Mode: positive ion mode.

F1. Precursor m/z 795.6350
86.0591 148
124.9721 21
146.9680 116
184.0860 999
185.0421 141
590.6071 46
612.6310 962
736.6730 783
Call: C44H89N2NaO6P+; most likely C44H89N2O6P as [M+Na]+. No structure assigned. A better scan would help confirm this. (p = 0.86). It comes off at 1772 s.
Fragment ions: 86.0591: C4H8NO+

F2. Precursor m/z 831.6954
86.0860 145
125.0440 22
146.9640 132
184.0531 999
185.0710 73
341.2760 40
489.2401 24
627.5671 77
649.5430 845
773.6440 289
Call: Tentative composition C47H96N2O7P+. This ion alone may not settle the call. It comes off at 1773 s.

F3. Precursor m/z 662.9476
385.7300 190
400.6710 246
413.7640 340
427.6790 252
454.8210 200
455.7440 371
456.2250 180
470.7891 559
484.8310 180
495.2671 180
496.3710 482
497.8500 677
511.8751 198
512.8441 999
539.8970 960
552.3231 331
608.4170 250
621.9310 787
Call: Reads as inorganic or metal-containing ion. (p = 0.65). It comes off at 1773 s.

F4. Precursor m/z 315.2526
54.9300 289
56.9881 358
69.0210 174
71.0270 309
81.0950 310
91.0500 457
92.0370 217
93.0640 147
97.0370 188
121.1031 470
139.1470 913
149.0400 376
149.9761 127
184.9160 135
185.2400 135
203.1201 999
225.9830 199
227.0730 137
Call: Tentative composition C18H35O4+. Much of the strong signal is not assigned to this ion. It comes off at 1773 s.

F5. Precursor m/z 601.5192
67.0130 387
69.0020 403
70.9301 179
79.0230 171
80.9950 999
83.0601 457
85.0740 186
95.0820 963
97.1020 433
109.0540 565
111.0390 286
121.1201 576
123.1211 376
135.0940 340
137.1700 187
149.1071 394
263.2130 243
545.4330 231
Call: No formula scored well. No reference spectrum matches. It comes off at 1773 s.

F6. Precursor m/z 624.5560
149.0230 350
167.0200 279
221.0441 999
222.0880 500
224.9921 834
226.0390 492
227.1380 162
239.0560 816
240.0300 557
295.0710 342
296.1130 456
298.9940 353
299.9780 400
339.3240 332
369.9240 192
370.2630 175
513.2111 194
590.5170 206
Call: Composition C38H74NO5+; not identified further. A better scan would help confirm this. It comes off at 1773 s.

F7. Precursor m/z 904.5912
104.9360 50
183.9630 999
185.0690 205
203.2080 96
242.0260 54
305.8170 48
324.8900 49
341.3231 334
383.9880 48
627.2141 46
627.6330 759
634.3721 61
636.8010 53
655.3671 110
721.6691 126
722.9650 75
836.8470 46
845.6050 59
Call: Tentative composition C47H87NO13P+. It comes off at 1773 s.

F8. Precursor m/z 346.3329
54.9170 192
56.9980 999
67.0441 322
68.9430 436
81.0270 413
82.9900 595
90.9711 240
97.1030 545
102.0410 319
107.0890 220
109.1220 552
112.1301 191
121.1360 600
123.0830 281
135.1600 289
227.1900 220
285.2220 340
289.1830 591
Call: No formula scored well. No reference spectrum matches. It comes off at 1773 s.

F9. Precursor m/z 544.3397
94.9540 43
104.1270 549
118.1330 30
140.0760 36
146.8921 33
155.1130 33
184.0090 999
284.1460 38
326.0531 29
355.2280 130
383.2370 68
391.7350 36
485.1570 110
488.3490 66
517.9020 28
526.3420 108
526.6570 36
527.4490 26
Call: Tentative composition C28H51NO7P+. A better scan would help confirm this. It comes off at 1774 s.

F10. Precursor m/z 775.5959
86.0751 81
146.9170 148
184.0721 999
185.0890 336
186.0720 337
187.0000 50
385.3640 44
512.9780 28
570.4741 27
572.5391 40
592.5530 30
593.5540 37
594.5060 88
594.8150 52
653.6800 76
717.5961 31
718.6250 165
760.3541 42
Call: C42H84N2O8P+; most likely C42H83N2O8P as [M+H]+. No structure assigned. (p = 0.79). It comes off at 1774 s.
Fragment ions: 594.5060: C36H68NO5+ | 187.0000: C3H8O7P+ | 184.0721: C5H15NO4P+

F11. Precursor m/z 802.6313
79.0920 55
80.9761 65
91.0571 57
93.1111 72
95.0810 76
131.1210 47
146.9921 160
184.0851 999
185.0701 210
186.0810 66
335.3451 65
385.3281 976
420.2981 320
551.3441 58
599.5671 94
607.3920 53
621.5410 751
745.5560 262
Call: A weak lead: PA 42:2, C45H85O8P, [M+NH4]+. It comes off at 1774 s.

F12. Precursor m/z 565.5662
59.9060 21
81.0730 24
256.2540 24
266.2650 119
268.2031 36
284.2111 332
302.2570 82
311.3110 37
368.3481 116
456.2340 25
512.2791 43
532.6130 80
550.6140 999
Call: Composition C36H73N2O2+; not identified further. A better scan would help confirm this. Much of the strong signal is not assigned to this ion. It comes off at 1775 s.

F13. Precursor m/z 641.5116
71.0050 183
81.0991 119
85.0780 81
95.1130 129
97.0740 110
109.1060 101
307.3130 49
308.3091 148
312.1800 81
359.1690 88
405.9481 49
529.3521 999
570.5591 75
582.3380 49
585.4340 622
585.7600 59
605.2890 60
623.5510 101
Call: Tentative composition C39H70NaO5+. This ion alone may not settle the call. It comes off at 1775 s.

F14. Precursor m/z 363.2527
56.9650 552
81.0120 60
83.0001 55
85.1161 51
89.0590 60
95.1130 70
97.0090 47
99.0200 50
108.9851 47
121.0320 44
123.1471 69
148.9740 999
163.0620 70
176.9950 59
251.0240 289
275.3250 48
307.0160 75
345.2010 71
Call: Tentative composition C22H35O4+. Much of the strong signal is not assigned to this ion. It comes off at 1776 s.

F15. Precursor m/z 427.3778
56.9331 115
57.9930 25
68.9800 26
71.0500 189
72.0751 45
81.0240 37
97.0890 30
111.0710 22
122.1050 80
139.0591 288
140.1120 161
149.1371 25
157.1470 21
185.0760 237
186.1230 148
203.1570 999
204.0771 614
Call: Composition C26H51O4+; not identified further. A better scan would help confirm this. Much of the strong signal is not assigned to this ion. It comes off at 1776 s.

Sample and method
Sample origin: Homo sapiens
Instrument: Orbitrap Eclipse
Preparation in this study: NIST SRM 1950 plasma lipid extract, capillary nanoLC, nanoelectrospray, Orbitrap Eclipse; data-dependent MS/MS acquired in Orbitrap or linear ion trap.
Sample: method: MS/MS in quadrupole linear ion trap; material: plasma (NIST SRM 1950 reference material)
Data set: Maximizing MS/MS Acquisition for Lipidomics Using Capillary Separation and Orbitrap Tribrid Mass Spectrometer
Keywords: lipidomics, nanoLC, tribrid instrument
Accession: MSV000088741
